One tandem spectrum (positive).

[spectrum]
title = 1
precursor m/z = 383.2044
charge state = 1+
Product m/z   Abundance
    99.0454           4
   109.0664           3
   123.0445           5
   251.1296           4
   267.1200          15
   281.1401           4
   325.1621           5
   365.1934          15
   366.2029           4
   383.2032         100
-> C18H32NaO7+; most likely C18H32O7 as [M+Na]+. No structure assigned. It comes off at 2.7 min.
Peak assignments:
- 383.2032 = C18H32NaO7+ (precursor)
- 365.1934 = C18H30NaO6+
- 325.1621 = C15H26NaO6+
- 281.1401 = C15H21O5+
- 267.1200 = C12H20NaO5+
- 123.0445 = C7H7O2+

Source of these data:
Source given for the study: drinking fountain
Acquired on: Q Exactive
Preparation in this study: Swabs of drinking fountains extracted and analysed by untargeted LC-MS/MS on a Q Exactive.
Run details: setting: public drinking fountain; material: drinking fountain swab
Dataset: Wide MS Course Human Habitat Group 5
